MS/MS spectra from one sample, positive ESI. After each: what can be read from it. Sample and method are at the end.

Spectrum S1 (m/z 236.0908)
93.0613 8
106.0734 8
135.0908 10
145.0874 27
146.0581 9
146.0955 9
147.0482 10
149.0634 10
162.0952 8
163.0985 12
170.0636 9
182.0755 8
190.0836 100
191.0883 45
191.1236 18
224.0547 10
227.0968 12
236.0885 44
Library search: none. No confident formula. Precursor loses CH2O2 to 190.0836. By mass alone: 146.0955 C10H12N+. RT 132 s.

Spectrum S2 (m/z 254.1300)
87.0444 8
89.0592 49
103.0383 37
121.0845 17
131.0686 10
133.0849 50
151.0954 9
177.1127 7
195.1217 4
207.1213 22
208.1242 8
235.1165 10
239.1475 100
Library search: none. No confident formula. RT 135 s.

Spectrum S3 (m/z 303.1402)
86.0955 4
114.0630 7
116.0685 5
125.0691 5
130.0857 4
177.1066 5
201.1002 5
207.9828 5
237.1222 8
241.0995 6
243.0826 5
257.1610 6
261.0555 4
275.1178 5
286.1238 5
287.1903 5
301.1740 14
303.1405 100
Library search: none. No confident formula. By mass alone: 86.0955 C5H12N+. Often a marker: 86.0955 (leucine or isoleucine immonium); isomers are possible. RT 141 s.

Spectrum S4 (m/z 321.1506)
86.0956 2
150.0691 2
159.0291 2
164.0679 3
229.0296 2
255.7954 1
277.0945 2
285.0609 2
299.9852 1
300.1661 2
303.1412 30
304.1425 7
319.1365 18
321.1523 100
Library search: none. Tentative formulas, best first: C18H25O3S+ (33% of fragment height). By mass alone: 86.0956 C5H12N+. RT 142 s.

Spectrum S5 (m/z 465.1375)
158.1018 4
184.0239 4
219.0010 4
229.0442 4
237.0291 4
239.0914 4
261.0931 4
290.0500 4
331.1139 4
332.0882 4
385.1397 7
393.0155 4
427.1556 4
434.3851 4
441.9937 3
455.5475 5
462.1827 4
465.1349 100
Ion formula probably C20H26NaO11+. A better scan would help confirm this. RT 145 s.

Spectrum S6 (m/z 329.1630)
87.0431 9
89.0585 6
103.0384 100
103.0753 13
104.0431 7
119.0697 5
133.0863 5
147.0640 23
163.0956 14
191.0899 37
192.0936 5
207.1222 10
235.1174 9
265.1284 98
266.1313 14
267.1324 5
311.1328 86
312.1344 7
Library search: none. No confident formula. By mass alone: 119.0697 C5H11O3+, 103.0753 C5H11O2+, 103.0384 C4H7O3+, 89.0585 C4H9O2+, 87.0431 C4H7O2+. RT 150 s.

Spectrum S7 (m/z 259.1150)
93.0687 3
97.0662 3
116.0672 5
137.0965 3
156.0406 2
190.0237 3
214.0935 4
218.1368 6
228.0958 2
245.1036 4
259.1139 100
Ion formula probably C10H20NaO6+. This ion alone may not settle the call. RT 152 s.

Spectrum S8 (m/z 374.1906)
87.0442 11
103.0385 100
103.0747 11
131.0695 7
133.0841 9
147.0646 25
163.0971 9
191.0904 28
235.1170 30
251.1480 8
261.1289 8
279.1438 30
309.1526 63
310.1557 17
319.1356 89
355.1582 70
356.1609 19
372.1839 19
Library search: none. No confident formula. By mass alone: 103.0385 C4H7O3+, 87.0442 C4H7O2+. RT 158 s.

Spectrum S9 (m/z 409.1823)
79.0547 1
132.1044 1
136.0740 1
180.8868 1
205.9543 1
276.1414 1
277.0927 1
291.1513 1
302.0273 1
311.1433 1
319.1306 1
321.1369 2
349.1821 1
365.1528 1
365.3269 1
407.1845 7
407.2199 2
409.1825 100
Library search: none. No confident formula. By mass alone: 79.0547 C6H7+. RT 160 s.

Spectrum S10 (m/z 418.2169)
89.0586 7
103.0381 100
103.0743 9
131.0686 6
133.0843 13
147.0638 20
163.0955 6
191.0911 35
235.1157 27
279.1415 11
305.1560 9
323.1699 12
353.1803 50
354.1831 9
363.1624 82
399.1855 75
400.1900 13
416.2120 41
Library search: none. No confident formula. By mass alone: 103.0381 C4H7O3+, 89.0586 C4H9O2+. RT 165 s.

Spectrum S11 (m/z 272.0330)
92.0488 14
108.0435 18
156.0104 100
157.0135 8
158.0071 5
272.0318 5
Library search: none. Tentative formulas, best first: C9H10N3O5S+ (92% of fragment height). If right, neutral C9H9N3O5S, [M+H]+. If C9H10N3O5S+: fragments: 158.0071 C5H4NO5+, 156.0104 C6H6NO2S+, 108.0435 C6H6NO+, 92.0488 C6H6N+. RT 166 s.

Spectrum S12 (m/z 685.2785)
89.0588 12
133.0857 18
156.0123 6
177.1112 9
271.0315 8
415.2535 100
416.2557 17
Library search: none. No confident formula. By mass alone: 133.0857 C6H13O3+, 89.0588 C4H9O2+. Often a marker: 133.0857 (polyethylene glycol unit); isomers are possible. RT 168 s.

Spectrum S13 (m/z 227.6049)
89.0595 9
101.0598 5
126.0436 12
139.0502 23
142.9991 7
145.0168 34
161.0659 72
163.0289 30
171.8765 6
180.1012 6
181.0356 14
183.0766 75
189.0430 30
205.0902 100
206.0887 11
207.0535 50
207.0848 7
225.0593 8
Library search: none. No confident formula. RT 168 s.

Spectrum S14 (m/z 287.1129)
128.0521 1
145.0779 1
170.0684 2 C7H10N2O3+•
171.0918 1 C11H11N2+ loss of C3H4N2O3
172.0859 15 C10H10N3+ loss of C4H5NO3
173.1041 5
198.0650 7 C11H8N3O+ loss of C3H7NO2
198.1044 1
199.0694 1
200.0843 4
201.0928 1
216.0760 5 C11H10N3O2+ loss of C3H5NO
216.1136 3
217.1194 1
243.0870 18 C12H11N4O2+ loss of C2H4O
244.1081 7 C13H14N3O2+ loss of HNCO
269.1027 1 C14H13N4O2+ loss of H2O
287.1129 100 precursor
[M+H]+ of C14H14N4O3, probably 10-(2-hydroxyethyl)-7,8-dimethylbenzo[g]pteridine-2,4-dione, Cc1cc2nc3c(=O)[nH]c(=O)nc-3n(CCO)c2cc1C. Class: Pteridines and derivatives. (p = 0.76). RT 171 s.
Possible structures for C14H14N4O3 [M+H]+ (probability): 10-(2-hydroxyethyl)-7,8-dimethylbenzo[g]pteridine-2,4-dione, Cc1cc2nc3c(=O)[nH]c(=O)nc-3n(CCO)c2cc1C (76%); not listed (24%)

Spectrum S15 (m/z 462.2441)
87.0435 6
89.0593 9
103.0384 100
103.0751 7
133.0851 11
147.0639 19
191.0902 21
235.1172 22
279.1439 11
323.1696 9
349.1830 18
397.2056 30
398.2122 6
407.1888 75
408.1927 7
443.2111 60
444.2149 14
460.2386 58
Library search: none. No confident formula. By mass alone: 103.0751 C5H11O2+, 103.0384 C4H7O3+, 89.0593 C4H9O2+, 87.0435 C4H7O2+. RT 171 s.

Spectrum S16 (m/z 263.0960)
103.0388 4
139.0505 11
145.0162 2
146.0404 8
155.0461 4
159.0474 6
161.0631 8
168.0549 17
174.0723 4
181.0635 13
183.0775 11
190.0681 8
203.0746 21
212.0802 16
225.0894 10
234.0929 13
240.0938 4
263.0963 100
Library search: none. Tentative formulas, best first: C12H15N4OS+ (55% of fragment height). Precursor loses C2H4O2 to 203.0746. By mass alone: 103.0388 C4H7O3+. RT 177 s.

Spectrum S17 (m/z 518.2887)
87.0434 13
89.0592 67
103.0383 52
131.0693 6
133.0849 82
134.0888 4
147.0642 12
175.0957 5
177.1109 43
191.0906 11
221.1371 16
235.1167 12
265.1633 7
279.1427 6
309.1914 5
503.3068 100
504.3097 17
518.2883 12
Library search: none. No confident formula. By mass alone: 103.0383 C4H7O3+, 89.0592 C4H9O2+, 87.0434 C4H7O2+. Often a marker: 89.0592 (polyethylene glycol unit); isomers are possible. RT 180 s.

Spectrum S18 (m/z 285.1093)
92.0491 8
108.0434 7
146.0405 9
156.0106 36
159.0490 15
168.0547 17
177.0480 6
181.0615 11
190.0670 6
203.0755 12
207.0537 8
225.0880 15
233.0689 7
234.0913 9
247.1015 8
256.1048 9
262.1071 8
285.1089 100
Ion formula probably C15H18NaO4+. A better scan would help confirm this. RT 183 s.

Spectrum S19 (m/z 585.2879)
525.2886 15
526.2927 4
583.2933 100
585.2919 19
Ion formula probably C24H50KO13+. This ion alone may not settle the call. Some main peaks are unassigned, so the spectrum may be mixed. RT 185 s.

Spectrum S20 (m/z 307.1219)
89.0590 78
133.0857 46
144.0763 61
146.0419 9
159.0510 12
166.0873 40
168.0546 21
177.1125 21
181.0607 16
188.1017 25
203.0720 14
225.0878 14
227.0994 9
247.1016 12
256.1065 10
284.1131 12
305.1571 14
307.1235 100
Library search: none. No confident formula. By mass alone: 133.0857 C6H13O3+, 89.0590 C4H9O2+. Often a marker: 133.0857 (polyethylene glycol unit), 89.0590 (polyethylene glycol unit); isomers are possible. RT 188 s.

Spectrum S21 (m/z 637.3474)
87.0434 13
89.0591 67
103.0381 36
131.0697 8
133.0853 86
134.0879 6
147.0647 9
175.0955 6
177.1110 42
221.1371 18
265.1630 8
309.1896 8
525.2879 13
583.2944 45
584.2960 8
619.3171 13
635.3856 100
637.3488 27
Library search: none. No confident formula. By mass alone: 103.0381 C4H7O3+, 89.0591 C4H9O2+, 87.0434 C4H7O2+. Often a marker: 89.0591 (polyethylene glycol unit); isomers are possible. RT 192 s.

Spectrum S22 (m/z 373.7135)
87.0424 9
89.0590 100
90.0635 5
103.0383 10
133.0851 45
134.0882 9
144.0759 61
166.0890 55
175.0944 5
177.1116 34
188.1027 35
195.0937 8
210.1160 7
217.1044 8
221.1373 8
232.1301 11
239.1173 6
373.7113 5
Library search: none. No confident formula. By mass alone: 103.0383 C4H7O3+, 89.0590 C4H9O2+. Often a marker: 89.0590 (polyethylene glycol unit); isomers are possible. RT 200 s.

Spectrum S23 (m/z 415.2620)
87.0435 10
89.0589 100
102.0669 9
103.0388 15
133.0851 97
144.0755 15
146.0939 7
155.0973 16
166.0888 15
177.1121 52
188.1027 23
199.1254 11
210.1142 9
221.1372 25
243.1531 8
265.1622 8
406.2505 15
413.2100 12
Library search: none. No confident formula. By mass alone: 144.0755 C5H10N3O2+, 103.0388 C4H7O3+, 89.0589 C4H9O2+, 87.0435 C4H7O2+. Often a marker: 89.0589 (polyethylene glycol unit); isomers are possible. RT 206 s.

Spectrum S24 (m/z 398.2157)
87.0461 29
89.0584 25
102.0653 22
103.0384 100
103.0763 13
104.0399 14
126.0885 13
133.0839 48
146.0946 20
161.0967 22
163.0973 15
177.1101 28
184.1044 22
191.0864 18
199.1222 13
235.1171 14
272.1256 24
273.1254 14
Probably not a sample metabolite as such: magnesium adduct ion, MgC16H37NO6Cl+. (p = 0.57). RT 207 s.

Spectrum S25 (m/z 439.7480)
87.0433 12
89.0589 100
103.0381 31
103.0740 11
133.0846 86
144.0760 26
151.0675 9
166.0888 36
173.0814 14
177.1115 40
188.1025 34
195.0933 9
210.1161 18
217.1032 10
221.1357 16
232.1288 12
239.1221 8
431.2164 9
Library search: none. No confident formula. By mass alone: 103.0381 C4H7O3+, 89.0589 C4H9O2+, 87.0433 C4H7O2+. Often a marker: 89.0589 (polyethylene glycol unit); isomers are possible. RT 210 s.

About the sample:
Species: Homo sapiens
Acquired on: maXis impact HD
Material: stool (fecal swab)
Method: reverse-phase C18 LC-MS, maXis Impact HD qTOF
Extract: 90% ethanol-water
Project: American Gut Phase 1 - Metabolomics
Repository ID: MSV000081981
